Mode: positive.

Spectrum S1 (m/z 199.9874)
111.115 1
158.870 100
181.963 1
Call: Reads as inorganic or metal-containing ion. A better scan would help confirm this. Confidence 0.78. It comes off at 475 s. Collision energy 35.

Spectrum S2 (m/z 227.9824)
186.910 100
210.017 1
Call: Reads as inorganic or metal-containing ion. A better scan would help confirm this. Confidence 0.78. It comes off at 505 s. Collision energy 35.

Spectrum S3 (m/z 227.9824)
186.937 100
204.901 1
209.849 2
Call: Reads as inorganic or metal-containing ion. A better scan would help confirm this. Confidence 0.78. It comes off at 525 s. Collision energy 35.

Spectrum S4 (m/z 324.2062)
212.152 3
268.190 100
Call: Best ion formula, uncertain: C20H26N3O+. A better scan would help confirm this. Much of the strong signal is not assigned to this ion. It comes off at 472 s. Collision energy 35.

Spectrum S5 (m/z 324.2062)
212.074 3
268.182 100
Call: Best ion formula, uncertain: C20H26N3O+. A better scan would help confirm this. Confidence 0.88. It comes off at 454 s. Collision energy 35.
Assigned peaks: 268.182 = C17H22N3+ (C3H4O lost)

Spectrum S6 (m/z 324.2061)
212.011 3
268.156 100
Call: Best ion formula, uncertain: C20H26N3O+. A better scan would help confirm this. It comes off at 468 s. Collision energy 35.

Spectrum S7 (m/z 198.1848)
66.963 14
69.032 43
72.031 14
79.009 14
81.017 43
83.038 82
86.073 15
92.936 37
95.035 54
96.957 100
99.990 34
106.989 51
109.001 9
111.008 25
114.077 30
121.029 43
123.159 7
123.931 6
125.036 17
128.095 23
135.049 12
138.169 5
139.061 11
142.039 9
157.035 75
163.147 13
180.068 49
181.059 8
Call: Best ion formula, uncertain: C12H24NO+. Much of the strong signal is not assigned to this ion. It comes off at 512 s. Collision energy 35.

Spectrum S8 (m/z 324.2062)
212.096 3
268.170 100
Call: Best ion formula, uncertain: C20H26N3O+. A better scan would help confirm this. Confidence 0.88. It comes off at 527 s. Collision energy 35.
Assigned peaks: 268.170 = C18H22NO+ (C2H4N2 lost)

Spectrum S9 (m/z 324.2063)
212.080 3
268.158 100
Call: Best ion formula, uncertain: C20H26N3O+. A better scan would help confirm this. Confidence 0.88. It comes off at 461 s. Collision energy 35.
Assigned peaks: 268.158 = C17H20N2O+•

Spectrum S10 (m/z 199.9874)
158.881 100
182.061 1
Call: Reads as inorganic or metal-containing ion. A better scan would help confirm this. Confidence 0.78. It comes off at 455 s. Collision energy 35.

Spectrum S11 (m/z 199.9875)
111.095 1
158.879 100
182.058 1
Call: Reads as inorganic or metal-containing ion. A better scan would help confirm this. Confidence 0.78. It comes off at 439 s. Collision energy 35.

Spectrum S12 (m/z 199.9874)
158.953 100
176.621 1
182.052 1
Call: Reads as inorganic or metal-containing ion. A better scan would help confirm this. Confidence 0.78. The spectrum may be mixed. It comes off at 421 s. Collision energy 35.

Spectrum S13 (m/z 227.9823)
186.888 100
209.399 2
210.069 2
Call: Reads as inorganic or metal-containing ion. A better scan would help confirm this. Confidence 0.78. It comes off at 435 s. Collision energy 35.

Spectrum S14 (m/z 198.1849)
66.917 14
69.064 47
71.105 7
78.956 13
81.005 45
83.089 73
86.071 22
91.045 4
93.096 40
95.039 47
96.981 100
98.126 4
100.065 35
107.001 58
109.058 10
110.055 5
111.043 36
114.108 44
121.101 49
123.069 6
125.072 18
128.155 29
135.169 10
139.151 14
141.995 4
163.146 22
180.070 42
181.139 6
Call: Best ion formula, uncertain: C12H24NO+. A better scan would help confirm this. Much of the strong signal is not assigned to this ion. It comes off at 467 s. Collision energy 35.

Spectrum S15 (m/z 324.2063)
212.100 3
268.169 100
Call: Best ion formula, uncertain: C20H26N3O+. A better scan would help confirm this. Confidence 0.88. It comes off at 531 s. Collision energy 35.
Assigned peaks: 268.169 = C18H22NO+ (C2H4N2 lost)

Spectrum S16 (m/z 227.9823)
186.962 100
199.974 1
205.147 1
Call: Reads as inorganic or metal-containing ion. A better scan would help confirm this. Confidence 0.78. It comes off at 471 s. Collision energy 35.

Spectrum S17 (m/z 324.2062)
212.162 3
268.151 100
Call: Best ion formula, uncertain: C20H26N3O+. A better scan would help confirm this. Much of the strong signal is not assigned to this ion. It comes off at 463 s. Collision energy 35.

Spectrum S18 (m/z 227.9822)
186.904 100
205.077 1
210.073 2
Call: Reads as inorganic or metal-containing ion. A better scan would help confirm this. Confidence 0.78. It comes off at 424 s. Collision energy 35.

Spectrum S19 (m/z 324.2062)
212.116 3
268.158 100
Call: Best ion formula, uncertain: C20H26N3O+. A better scan would help confirm this. Confidence 0.88. It comes off at 529 s. Collision energy 35.
Assigned peaks: 268.158 = C17H20N2O+•

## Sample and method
Listed for the study as a whole: Petroselinum crispum, blank sample
Mass spectrometer: LTQ-FT (Thermo Fisher Scientific)
This injection: treatment: cultivation shelf grown, 34S labeled; organism: Petroselinum crispum; tissue: shoot
Data set: LC-MS analysis of parsley
